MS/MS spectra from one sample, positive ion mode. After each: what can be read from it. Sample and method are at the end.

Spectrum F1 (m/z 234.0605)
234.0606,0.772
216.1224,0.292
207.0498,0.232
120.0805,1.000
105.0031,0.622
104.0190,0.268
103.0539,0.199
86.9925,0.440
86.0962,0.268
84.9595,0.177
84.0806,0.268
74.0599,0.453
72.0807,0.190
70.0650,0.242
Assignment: Precursor loses HCN to 207.0498. Fragments with one fitting formula: 74.0599 C3H8NO+, 72.0807 C4H10N+, 70.0650 C4H8N+. Eluted at 0.6 min.

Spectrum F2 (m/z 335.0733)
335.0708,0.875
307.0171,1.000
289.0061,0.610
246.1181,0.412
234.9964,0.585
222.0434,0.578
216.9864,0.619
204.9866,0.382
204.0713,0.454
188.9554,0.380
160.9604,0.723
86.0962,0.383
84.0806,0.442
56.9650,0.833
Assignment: Fragments with one fitting formula: 86.0962 C5H12N+, 84.0806 C5H10N+. Eluted at 0.3 min.

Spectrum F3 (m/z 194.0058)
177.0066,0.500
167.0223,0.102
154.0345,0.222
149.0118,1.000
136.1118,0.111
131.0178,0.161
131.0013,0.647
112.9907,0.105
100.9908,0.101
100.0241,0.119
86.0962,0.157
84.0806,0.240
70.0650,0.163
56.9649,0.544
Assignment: Not annotated. Eluted at 0.3 min.

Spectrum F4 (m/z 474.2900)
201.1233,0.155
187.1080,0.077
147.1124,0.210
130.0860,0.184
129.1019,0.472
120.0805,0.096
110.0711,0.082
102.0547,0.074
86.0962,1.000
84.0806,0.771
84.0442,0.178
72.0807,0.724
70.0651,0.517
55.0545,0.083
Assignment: Fragments with one fitting formula: 147.1124 C6H15N2O2+, 130.0860 C6H12NO2+, 129.1019 C6H13N2O+, 120.0805 C8H10N+, 110.0711 C5H8N3+, 102.0547 C4H8NO2+, 86.0962 C5H12N+, 84.0806 C5H10N+, 84.0442 C4H6NO+, 72.0807 C4H10N+, 70.0651 C4H8N+, 55.0545 C4H7+. Eluted at 0.5 min.

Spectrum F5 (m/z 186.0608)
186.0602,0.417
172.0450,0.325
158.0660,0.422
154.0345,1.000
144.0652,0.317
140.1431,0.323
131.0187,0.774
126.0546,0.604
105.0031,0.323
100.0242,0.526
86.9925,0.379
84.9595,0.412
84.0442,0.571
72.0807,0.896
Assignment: Precursor loses CO to 158.0660, CH4O to 154.0345. Eluted at 0.3 min.

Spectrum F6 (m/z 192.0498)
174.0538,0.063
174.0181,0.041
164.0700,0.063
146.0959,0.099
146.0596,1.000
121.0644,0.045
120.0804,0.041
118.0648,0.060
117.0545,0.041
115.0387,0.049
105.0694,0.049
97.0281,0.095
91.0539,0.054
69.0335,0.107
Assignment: Best ion formula, uncertain: C6H10NO6+. Some main peaks are unassigned, so the spectrum may be mixed. Eluted at 0.1 min.

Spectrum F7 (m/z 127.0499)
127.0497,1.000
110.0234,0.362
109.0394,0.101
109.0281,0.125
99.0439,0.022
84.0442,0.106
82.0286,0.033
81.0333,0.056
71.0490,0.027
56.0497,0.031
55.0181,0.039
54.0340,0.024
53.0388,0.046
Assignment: Likely Thymine, Cc1cnc(O)nc1O (C5H6N2O2, [M+H]+). Confidence 0.88. Eluted at 0.7 min.
Candidates for C5H6N2O2 [M+H]+, with the chance of each: Thymine, Cc1cnc(O)nc1O, p=0.88; none of these, p=0.12
Annotated peaks: 127.0497: precursor; 110.0234: C5H4NO2+ (loss of NH3); 109.0394: C5H5N2O+ (loss of H2O); 84.0442: C4H6NO+ (loss of HNCO); 82.0286: C4H4NO+ (loss of CH3NO); 71.0490: C4H7O+ (loss of CN2O); 56.0497: C3H6N+ (loss of C2HNO2); 55.0181: C3H3O+ (loss of C2H4N2O); 54.0340: C3H4N+ (loss of C2H3NO2); 53.0388: C4H5+ (loss of CH2N2O2)

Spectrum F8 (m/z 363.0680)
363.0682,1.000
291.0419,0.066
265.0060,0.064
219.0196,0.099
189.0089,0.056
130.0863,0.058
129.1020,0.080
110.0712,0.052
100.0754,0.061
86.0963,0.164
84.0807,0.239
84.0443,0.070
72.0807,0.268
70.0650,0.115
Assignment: Fragments with one fitting formula: 130.0863 C6H12NO2+, 129.1020 C6H13N2O+, 110.0712 C5H8N3+, 100.0754 C5H10NO+, 86.0963 C5H12N+, 84.0807 C5H10N+, 84.0443 C4H6NO+, 72.0807 C4H10N+, 70.0650 C4H8N+. Eluted at 0.4 min.

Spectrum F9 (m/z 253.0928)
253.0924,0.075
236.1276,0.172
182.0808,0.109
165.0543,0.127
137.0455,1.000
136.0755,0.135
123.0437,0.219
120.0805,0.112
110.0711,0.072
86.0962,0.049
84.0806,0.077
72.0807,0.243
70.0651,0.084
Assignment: Likely Deoxyinosine, O=c1[nH]cnc2c1ncn2C1CC(O)C(CO)O1 (C10H12N4O4, [M+H]+). Confidence 0.72. Eluted at 0.5 min.
Candidates for C10H12N4O4 [M+H]+, with the chance of each: Deoxyinosine, O=c1[nH]cnc2c1ncn2C1CC(O)C(CO)O1, p=0.72; none of these, p=0.28
Annotated peaks: 253.0924: precursor; 182.0808: C9H12NO3+ (loss of CHN3O); 137.0455: C5H5N4O+ (piece *n1cnc2c(=O)[nH]cnc21); 136.0755: C8H10NO+; 123.0437: C7H7O2+; 120.0805: C8H10N+; 110.0711: C5H8N3+; 84.0806: C5H10N+; 72.0807: C4H10N+; 70.0651: C4H8N+

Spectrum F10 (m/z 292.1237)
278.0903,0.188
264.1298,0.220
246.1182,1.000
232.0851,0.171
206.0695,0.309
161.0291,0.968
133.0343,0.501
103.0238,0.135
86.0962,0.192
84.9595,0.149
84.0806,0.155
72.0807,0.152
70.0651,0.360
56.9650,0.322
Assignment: Precursor loses CO to 264.1298, CH2O2 to 246.1182. Fragments with one fitting formula: 86.0962 C5H12N+, 84.0806 C5H10N+, 72.0807 C4H10N+, 70.0651 C4H8N+. Eluted at 0.3 min.

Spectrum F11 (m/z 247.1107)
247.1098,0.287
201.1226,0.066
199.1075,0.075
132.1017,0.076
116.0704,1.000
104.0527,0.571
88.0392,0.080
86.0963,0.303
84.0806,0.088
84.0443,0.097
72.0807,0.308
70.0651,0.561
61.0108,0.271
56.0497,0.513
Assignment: [M+H]+ of C10H18N2O3S; a weak lead is Methionylproline, CSCCC(N)C(=O)N1CCCC1C(=O)O or something close to it. Likely class: Carboxylic acids and derivatives. Confidence 0.69. Eluted at 0.5 min.
Candidates for C10H18N2O3S [M+H]+, with the chance of each: Methionylproline, CSCCC(N)C(=O)N1CCCC1C(=O)O, p=0.69; none of these, p=0.31
Annotated peaks: 247.1098: precursor; 201.1226: C9H17N2O3+ (loss of CH2S); 199.1075: C9H15N2O3+ (loss of CH4S); 132.1017: C6H14NO2+; 116.0704: C5H10NO2+; 104.0527: C4H10NS+; 88.0392: C3H6NO2+; 86.0963: C5H12N+; 84.0806: C5H10N+; 84.0443: C4H6NO+; 72.0807: C4H10N+; 70.0651: C4H8N+; 61.0108: C2H5S+; 56.0497: C3H6N+

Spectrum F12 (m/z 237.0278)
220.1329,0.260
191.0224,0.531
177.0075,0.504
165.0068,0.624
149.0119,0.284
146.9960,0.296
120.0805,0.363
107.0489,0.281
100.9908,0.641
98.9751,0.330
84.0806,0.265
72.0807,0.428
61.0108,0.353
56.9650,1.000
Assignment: Precursor loses CH2O2 to 191.0224, C2H4O2 to 177.0075, C6H12O6 to 56.9650. Fragments with one fitting formula: 84.0806 C5H10N+, 72.0807 C4H10N+. Eluted at 0.4 min.

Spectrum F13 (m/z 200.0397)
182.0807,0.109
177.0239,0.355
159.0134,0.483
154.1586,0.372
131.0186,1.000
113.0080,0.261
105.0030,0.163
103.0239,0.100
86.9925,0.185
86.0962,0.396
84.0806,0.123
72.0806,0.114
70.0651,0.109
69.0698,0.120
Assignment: No confident match or formula. Eluted at 0.6 min.

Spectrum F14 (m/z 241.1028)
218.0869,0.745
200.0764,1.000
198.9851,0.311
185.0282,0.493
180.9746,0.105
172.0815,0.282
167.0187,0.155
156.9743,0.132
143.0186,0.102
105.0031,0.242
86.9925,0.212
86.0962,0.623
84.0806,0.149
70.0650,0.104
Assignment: Unknown. Eluted at 0.3 min.

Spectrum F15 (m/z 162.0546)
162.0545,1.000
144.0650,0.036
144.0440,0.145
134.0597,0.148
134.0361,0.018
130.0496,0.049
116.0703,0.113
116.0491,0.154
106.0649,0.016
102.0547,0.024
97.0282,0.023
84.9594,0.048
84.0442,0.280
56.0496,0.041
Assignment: Ion formula C9H8NO2+; adduct and structure open. Eluted at 0.6 min.

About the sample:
Sample origin: Mus musculus
Mass spectrometer: Q Exactive
Material: stomach tissue
Method: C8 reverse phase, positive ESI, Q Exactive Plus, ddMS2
Title: Mice GIMap Stomach Positive
